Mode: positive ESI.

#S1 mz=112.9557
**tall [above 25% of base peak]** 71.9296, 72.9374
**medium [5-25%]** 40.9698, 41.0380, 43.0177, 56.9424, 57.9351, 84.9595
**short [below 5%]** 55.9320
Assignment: Likely inorganic or metal-containing ion. Estimated probability 0.80. Observed at 30.8 min.

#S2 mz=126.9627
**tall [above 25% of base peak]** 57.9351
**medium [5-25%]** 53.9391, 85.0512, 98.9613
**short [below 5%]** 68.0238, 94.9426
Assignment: Likely inorganic or metal-containing ion. Estimated probability 0.80. Observed at 30.2 min.

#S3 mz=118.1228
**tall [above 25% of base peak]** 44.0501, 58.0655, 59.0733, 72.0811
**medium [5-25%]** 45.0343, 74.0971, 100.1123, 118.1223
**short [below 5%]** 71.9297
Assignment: [M+H]+ of C6H15NO, probably N,N-Diethylethanolamine, CCN(CC)CCO. Class: Organonitrogen compounds. Estimated probability 0.80. Observed at 30.4 min.
Ranked candidates for C6H15NO [M+H]+: N,N-Diethylethanolamine, CCN(CC)CCO, p=0.80; none of these, p=0.20
Fragment ions: 118.1223 C6H16NO+ precursor; 100.1123 C6H14N+ (loss of H2O); 74.0971 C4H12N+ (loss of C2H4O); 72.0811 C4H10N+ (loss of C2H6O); 58.0655 C3H8N+ (loss of C3H8O); 45.0343 C2H5O+ (loss of C4H11N); 44.0501 C2H6N+ (loss of C4H10O)

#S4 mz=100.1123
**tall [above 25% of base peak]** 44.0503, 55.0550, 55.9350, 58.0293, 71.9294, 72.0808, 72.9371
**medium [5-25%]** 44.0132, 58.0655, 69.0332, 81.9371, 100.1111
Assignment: Likely formula C6H13N ([M+H]+, ion C6H14N+). Some main peaks are unassigned, so the spectrum may be mixed. Observed at 30.9 min.

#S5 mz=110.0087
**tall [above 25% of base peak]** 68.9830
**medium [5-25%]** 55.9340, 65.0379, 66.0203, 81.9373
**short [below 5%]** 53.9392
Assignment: Likely inorganic or metal-containing ion. Estimated probability 0.80. Observed at 30.2 min.

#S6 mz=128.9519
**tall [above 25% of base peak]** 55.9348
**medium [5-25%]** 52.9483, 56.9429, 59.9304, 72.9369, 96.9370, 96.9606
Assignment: Likely inorganic or metal-containing ion. Estimated probability 0.80. Observed at 30.5 min.

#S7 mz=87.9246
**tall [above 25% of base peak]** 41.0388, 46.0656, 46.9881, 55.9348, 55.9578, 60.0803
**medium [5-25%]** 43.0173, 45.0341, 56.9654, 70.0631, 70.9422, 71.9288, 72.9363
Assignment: No confident formula. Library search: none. Observed at 30.8 min.

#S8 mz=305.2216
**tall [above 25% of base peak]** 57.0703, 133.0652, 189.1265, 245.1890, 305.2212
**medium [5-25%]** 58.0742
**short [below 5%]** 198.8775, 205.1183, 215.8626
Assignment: Likely formula C18H28N2O2 ([M+H]+, ion C18H29N2O2+). Estimated probability 0.74. Observed at 30.2 min.
Fragment ions: 305.2212 C18H29N2O2+ precursor; 245.1890 C17H25O+ (loss of CH4N2O); 189.1265 C13H17O+; 133.0652 C9H9O+; 57.0703 C4H9+

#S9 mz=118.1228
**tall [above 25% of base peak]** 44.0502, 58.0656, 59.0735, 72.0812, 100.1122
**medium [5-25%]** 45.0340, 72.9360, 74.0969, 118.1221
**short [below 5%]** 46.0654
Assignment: [M+H]+ of C6H15NO, probably N,N-Diethylethanolamine, CCN(CC)CCO. Estimated probability 0.80. Observed at 30.9 min.
Ranked candidates for C6H15NO [M+H]+: N,N-Diethylethanolamine, CCN(CC)CCO, p=0.80; none of these, p=0.20
Fragment ions: 118.1221 C6H16NO+ precursor; 100.1122 C6H14N+ (loss of H2O); 74.0969 C4H12N+ (loss of C2H4O); 72.0812 C4H10N+ (loss of C2H6O); 58.0656 C3H8N+ (loss of C3H8O); 46.0654 C2H8N+ (loss of C4H8O); 45.0340 C2H5O+ (loss of C4H11N); 44.0502 C2H6N+ (loss of C4H10O)

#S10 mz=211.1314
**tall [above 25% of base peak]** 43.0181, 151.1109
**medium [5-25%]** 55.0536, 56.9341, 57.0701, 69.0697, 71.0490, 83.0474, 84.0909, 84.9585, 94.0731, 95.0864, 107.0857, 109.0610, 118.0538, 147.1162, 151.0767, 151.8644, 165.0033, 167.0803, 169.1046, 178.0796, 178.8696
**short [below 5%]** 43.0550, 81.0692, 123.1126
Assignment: Likely formula C12H18O3 ([M+H]+, ion C12H19O3+). This scan alone may not settle the call. Estimated probability 0.85. Observed at 30.8 min.
Ranked candidates for C12H18O3 [M+H]+: Jasmonic acid, CCC=CCC1C(=O)CCC1CC(=O)O, p=0.19; CCCc1oc(CCC(=O)O)c(C)c1C (in silico), p=0.08; none of these, p=0.73
Fragment ions: 151.1109 C10H15O+ (loss of C2H4O2); 147.1162 C11H15+ (loss of CH2O2 + H2O); 107.0857 C8H11+; 95.0864 C7H11+; 81.0692 C6H9+; 71.0490 C4H7O+; 69.0697 C5H9+; 57.0701 C4H9+; 55.0536 C4H7+; 43.0550 C3H7+; 43.0181 C2H3O+

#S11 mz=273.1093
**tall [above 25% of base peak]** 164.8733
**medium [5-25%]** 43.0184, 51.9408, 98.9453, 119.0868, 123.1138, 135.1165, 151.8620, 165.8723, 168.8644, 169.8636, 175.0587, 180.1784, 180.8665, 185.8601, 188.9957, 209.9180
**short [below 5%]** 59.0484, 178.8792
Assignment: Small ions: 135.1165 C10H15+, 43.0184 C2H3O+. No confident formula. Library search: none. Observed at 30.8 min.

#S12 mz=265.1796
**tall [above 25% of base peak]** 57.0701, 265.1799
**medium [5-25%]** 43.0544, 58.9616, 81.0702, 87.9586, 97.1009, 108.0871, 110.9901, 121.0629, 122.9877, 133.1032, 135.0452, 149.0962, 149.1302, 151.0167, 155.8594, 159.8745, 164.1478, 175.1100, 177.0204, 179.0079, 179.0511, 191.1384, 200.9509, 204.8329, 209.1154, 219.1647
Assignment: Likely formula C16H24O3 ([M+H]+, ion C16H25O3+). Estimated probability 0.79. Observed at 30.5 min.
Fragment ions: 265.1799 C16H25O3+ precursor; 209.1154 C12H17O3+ (loss of C4H8); 149.0962 C10H13O+; 135.0452 C8H7O2+; 97.1009 C7H13+; 81.0702 C6H9+; 57.0701 C4H9+; 43.0544 C3H7+

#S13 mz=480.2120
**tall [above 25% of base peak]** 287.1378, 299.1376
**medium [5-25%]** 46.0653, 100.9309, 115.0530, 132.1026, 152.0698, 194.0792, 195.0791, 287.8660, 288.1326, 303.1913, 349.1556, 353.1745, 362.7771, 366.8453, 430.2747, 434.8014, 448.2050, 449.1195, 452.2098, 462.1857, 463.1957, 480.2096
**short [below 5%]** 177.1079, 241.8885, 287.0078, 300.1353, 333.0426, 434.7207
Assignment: Likely formula C26H29N3O6 ([M+H]+, ion C26H30N3O6+). Class: Tetrapyrroles and derivatives. Estimated probability 0.88. Observed at 31.0 min.
Ranked candidates for C26H29N3O6 [M+H]+: C=CC1=C(C)C(=Cc2[nH]c(Cc3[nH]c(C=O)c(C)c3CCC(=O)O)c(CCC(=O)O)c2C)NC1=O, p=0.17; C=CC1=C(C)C(=O)NC1=Cc1[nH]c(Cc2[nH]c(C=O)c(C)c2CCC(=O)O)c(CCC(=O)O)c1C, p=0.17; none of these, p=0.66
Fragment ions: 480.2096 C26H30N3O6+ precursor; 353.1745 C22H25O4+; 349.1556 C21H21N2O3+; 299.1376 C17H19N2O3+; 288.1326 C15H18N3O3+; 287.1378 C16H19N2O3+; 152.0698 C8H10NO2+; 132.1026 C6H14NO2+; 115.0530 C9H7+; 46.0653 C2H8N+

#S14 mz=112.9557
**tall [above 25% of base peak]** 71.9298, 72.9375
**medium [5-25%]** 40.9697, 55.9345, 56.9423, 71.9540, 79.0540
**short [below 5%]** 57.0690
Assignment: Likely inorganic or metal-containing ion. Estimated probability 0.80. Observed at 30.3 min.

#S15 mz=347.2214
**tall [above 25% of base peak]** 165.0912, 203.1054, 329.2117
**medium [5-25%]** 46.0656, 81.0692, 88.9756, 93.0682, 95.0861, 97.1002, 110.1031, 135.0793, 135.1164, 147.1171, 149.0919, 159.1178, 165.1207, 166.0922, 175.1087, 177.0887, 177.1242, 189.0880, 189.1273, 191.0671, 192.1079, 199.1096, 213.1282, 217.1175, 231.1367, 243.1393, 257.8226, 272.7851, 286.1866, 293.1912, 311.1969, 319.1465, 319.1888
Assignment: Likely formula C21H30O4 ([M+H]+, ion C21H31O4+). Estimated probability 0.90. Observed at 30.9 min.
Ranked candidates for C21H30O4 [M+H]+: Cc1c(C)c2c(c(C)c1O)C=CC(C)(CCCC(C)CCC(=O)O)O2 (in silico), p=0.13; none of these, p=0.87
Fragment ions: 329.2117 C21H29O3+ (loss of H2O); 319.1888 C19H27O4+ (loss of C2H4); 293.1912 C21H25O+ (loss of 3 H2O); 243.1393 C16H19O2+; 231.1367 C15H19O2+; 213.1282 C15H17O+; 203.1054 C13H15O2+; 189.1273 C13H17O+; 165.0912 C10H13O2+; 159.1178 C12H15+; 147.1171 C11H15+; 135.1164 C10H15+; 135.0793 C9H11O+; 97.1002 C7H13+; 95.0861 C7H11+; 81.0692 C6H9+

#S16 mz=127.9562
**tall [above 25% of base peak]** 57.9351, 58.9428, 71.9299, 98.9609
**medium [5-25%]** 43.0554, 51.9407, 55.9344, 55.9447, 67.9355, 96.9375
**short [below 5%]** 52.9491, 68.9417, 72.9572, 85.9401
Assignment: Likely inorganic or metal-containing ion. Estimated probability 0.80. Observed at 30.9 min.

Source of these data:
Sample origin: Homo sapiens
MS platform: 6545 Q-TOF LC/MS
Study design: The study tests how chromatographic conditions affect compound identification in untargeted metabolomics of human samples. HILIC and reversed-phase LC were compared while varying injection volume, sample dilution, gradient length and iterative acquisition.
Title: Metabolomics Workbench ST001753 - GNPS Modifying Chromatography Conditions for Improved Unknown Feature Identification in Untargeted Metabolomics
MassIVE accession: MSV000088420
